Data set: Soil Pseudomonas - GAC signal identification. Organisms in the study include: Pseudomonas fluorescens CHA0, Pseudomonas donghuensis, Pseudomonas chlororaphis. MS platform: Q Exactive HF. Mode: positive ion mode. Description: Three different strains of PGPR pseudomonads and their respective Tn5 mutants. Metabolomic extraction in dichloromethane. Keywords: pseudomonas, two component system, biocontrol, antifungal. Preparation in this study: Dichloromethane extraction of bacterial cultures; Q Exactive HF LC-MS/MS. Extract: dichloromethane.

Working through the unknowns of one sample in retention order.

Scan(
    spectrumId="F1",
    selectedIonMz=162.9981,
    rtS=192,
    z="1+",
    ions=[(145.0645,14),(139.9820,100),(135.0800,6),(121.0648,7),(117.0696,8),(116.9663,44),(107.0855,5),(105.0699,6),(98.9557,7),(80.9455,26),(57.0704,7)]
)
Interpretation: Reads as inorganic or metal-containing ion.

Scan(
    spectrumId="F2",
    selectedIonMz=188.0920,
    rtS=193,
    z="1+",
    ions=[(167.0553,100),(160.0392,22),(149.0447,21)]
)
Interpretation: Reads as siloxane background ion.

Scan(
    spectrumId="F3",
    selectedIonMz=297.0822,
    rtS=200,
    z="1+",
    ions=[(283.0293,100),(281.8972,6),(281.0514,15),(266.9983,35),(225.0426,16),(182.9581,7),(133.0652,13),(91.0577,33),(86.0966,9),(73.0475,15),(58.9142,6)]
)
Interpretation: Reads as iron adduct ion (FeC10H25O4S+).

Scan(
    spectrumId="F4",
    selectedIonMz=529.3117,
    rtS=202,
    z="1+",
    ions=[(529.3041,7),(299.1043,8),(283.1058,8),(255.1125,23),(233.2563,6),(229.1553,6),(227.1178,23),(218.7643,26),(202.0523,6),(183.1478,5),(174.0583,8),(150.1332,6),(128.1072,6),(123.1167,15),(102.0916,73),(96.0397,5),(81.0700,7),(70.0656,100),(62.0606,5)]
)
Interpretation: Fragments with one fitting formula: 128.1072 C7H14NO+, 123.1167 C9H15+, 102.0916 C5H12NO+, 81.0700 C6H9+, 70.0656 C4H8N+. Commonly read as 70.0656 (proline immonium), though other structures fit. Ranked ion formulas (unconfirmed): C26H45N2O9+, score 0.35.

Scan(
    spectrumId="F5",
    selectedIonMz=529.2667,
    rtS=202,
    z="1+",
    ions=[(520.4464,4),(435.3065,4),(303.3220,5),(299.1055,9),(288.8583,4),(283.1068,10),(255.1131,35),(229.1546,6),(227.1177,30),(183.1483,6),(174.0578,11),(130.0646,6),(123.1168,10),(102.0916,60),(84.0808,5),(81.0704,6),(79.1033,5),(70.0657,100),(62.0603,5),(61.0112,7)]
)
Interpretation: Tentative composition C27H37N4O7+. This ion alone may not settle the call.
Peaks:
62.0603 C2H8NO+
70.0657 C4H8N+
81.0704 C6H9+
84.0808 C5H10N+
102.0916 C5H12NO+
123.1168 C9H15+
130.0646 C9H8N+
227.1177 C14H15N2O+
229.1546 C11H21N2O3+
255.1131 C15H15N2O2+

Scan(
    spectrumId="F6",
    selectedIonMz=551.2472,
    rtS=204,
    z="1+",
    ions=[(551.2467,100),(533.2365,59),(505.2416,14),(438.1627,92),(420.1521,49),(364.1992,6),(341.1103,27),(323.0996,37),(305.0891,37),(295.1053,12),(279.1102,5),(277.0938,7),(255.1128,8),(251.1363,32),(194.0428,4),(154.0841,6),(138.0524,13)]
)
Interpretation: Ion C27H36N4NaO7+, likely [M+Na]+ of C27H36N4O7; structure open.
Peaks:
138.0524 C5H9NNaO2+
154.0841 C6H13NNaO2+
194.0428 C7H9NNaO4+
255.1128 C15H15N2O2+
277.0938 C12H13N4O4+
279.1102 C15H16N2NaO2+
295.1053 C15H16N2NaO3+
364.1992 C20H27N3NaO2+
505.2416 C26H34N4NaO5+ (loss of CH2O2)
533.2365 C27H34N4NaO6+ (loss of H2O)
551.2467 C27H36N4NaO7+ (precursor)

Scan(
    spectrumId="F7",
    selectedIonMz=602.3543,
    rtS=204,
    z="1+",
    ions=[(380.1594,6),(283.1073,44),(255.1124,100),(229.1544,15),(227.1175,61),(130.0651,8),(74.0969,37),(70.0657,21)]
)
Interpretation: Fragments with one fitting formula: 130.0651 C9H8N+, 74.0969 C4H12N+, 70.0657 C4H8N+. Commonly read as 70.0657 (proline immonium), though other structures fit.

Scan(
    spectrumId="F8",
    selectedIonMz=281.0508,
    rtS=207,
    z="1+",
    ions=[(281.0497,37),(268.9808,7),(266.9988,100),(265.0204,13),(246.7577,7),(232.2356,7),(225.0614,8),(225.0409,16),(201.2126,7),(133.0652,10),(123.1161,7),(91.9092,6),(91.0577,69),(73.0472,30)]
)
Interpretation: Reads as siloxane background ion.

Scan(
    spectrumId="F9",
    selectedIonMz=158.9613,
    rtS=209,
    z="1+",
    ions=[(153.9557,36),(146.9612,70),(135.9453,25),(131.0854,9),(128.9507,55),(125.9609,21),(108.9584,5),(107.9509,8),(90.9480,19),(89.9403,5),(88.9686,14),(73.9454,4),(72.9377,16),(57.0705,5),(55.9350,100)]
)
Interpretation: Reads as inorganic or metal-containing ion.

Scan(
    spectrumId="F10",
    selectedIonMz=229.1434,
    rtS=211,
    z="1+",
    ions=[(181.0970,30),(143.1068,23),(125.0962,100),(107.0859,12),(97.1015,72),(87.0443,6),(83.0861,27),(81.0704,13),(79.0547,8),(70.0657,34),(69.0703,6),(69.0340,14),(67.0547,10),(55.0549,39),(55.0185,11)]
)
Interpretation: Mass differences fit C5H8O4 to 97.1015, C6H10O4 to 83.0861. Fragments with one fitting formula: 143.1068 C8H15O2+, 125.0962 C8H13O+, 107.0859 C8H11+, 97.1015 C7H13+, 87.0443 C4H7O2+, 83.0861 C6H11+, 81.0704 C6H9+, 79.0547 C6H7+, 70.0657 C4H8N+, 69.0703 C5H9+, 69.0340 C4H5O+, 67.0547 C5H7+. Commonly read as 70.0657 (proline immonium), though other structures fit.

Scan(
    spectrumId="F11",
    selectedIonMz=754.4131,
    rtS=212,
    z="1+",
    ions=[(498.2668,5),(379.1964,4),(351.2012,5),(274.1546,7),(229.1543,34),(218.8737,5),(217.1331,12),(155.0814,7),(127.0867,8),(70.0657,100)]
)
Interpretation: Fragments with one fitting formula: 155.0814 C7H11N2O2+, 127.0867 C6H11N2O+, 70.0657 C4H8N+. Commonly read as 70.0657 (proline immonium), though other structures fit.

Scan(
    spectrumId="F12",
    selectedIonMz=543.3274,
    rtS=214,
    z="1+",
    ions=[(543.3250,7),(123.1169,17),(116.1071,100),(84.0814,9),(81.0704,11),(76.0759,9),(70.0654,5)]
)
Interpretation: Ranked ion formulas (unconfirmed): C27H47N2O9+, score 0.65. Assuming C27H47N2O9+: assigned ions: 123.1169 C9H15+, 116.1071 C6H14NO+, 84.0814 C5H10N+, 81.0704 C6H9+, 76.0759 C3H10NO+, 70.0654 C4H8N+.

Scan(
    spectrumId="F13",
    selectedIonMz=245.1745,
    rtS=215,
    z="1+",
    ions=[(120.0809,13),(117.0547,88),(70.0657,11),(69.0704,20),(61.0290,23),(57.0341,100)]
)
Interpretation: Fragments with one fitting formula: 120.0809 C8H10N+, 117.0547 C5H9O3+, 70.0657 C4H8N+, 69.0704 C5H9+.

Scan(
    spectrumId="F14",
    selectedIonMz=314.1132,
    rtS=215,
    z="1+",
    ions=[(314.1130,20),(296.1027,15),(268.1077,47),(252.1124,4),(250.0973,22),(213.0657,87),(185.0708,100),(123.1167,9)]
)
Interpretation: [M+H]+ of C16H15N3O4; best candidate, uncertain: CC(O)C(NC(=O)c1cc2c(cn1)[nH]c1ccccc12)C(=O)O.
Candidates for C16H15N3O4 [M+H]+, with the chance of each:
CC(O)C(NC(=O)c1cc2c(cn1)[nH]c1ccccc12)C(=O)O (0.65)
not listed (0.35)
Peaks:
185.0708 C11H9N2O+
213.0657 C12H9N2O2+
250.0973 C15H12N3O+ (loss of CH2O2 + H2O)
268.1077 C15H14N3O2+ (loss of CH2O2)
296.1027 C16H14N3O3+ (loss of H2O)
314.1130 C16H16N3O4+ (precursor)

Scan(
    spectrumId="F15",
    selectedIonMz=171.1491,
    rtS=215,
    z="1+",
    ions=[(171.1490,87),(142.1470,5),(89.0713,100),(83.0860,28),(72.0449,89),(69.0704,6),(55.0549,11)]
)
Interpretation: Ion C9H19N2O+, likely [M+H]+ of C9H18N2O; structure open.
Candidates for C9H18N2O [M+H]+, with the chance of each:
3-Cyclohexyl-1,1-dimethylurea, CN(C)C(=O)NC1CCCCC1 (0.28)
not listed (0.72)
Peaks:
55.0549 C4H7+
69.0704 C5H9+
72.0449 C3H6NO+ (loss of C6H13N)
83.0860 C6H11+ (loss of C3H8N2O)
89.0713 C3H9N2O+ (loss of C6H10)
171.1490 C9H19N2O+ (precursor)

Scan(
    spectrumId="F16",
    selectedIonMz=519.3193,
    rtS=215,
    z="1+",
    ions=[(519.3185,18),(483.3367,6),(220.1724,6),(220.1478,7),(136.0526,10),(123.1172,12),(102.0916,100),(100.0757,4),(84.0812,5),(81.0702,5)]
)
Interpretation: Fragments with one fitting formula: 123.1172 C9H15+, 102.0916 C5H12NO+, 81.0702 C6H9+.

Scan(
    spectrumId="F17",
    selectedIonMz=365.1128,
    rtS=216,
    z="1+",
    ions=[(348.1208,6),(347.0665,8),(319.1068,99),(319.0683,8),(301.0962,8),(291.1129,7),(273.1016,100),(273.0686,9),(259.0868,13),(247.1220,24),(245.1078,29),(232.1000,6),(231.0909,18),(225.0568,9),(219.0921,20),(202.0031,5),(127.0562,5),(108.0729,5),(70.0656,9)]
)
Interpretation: Ion C20H17N2O5+, likely [M+H]+ of C20H16N2O5; structure open.
Peaks:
70.0656 C4H8N+
219.0921 C15H11N2+
245.1078 C17H13N2+
259.0868 C17H11N2O+
273.1016 C18H13N2O+ (loss of C2H4O4)
291.1129 C18H15N2O2+ (loss of C2H2O3)

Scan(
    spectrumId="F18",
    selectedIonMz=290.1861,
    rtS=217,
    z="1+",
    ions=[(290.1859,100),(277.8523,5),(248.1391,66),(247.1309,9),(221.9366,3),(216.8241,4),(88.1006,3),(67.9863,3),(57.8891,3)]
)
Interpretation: Tentative composition C16H24N3O2+.
Peaks:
247.1309 C13H17N3O2+•
248.1391 C13H18N3O2+ (loss of C3H6)
290.1859 C16H24N3O2+ (precursor)

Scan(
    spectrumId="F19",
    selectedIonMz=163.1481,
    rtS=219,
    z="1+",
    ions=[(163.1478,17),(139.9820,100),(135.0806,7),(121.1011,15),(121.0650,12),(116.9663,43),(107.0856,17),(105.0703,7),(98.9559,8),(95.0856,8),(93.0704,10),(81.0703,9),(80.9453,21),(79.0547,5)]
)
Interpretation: The ion is C12H19+. May be an in-source fragment. Much of the strong signal is not assigned to this ion.

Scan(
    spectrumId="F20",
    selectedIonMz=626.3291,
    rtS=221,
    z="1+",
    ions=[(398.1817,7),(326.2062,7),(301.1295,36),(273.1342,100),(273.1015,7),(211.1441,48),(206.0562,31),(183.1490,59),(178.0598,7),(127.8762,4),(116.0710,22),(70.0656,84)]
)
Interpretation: Ion C31H44N7O7+, likely [M+H]+ of C31H43N7O7; structure open.
Peaks:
70.0656 C4H8N+
116.0710 C5H10NO2+
183.1490 C10H19N2O+
206.0562 C9H8N3O3+
211.1441 C11H19N2O2+
398.1817 C20H24N5O4+

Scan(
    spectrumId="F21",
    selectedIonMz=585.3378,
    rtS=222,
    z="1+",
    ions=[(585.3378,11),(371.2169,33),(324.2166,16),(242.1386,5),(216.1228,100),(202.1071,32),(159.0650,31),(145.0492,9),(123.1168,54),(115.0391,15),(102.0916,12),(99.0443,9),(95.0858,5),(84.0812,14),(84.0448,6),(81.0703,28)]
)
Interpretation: Tentative composition C29H49N2O10+.
Peaks:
81.0703 C6H9+
84.0448 C4H6NO+
84.0812 C5H10N+
95.0858 C7H11+
99.0443 C5H7O2+
102.0916 C5H12NO+
115.0391 C5H7O3+
123.1168 C9H15+
145.0492 C6H9O4+
159.0650 C7H11O4+
202.1071 C9H16NO4+
216.1228 C10H18NO4+
242.1386 C12H20NO4+
324.2166 C18H30NO4+
585.3378 C29H49N2O10+ (precursor)

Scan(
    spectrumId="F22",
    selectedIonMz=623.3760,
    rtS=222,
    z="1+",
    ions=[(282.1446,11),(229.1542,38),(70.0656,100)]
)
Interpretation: Tentative composition C30H51N6O8+.
Peaks:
70.0656 C4H8N+
229.1542 C11H21N2O3+
282.1446 C13H20N3O4+
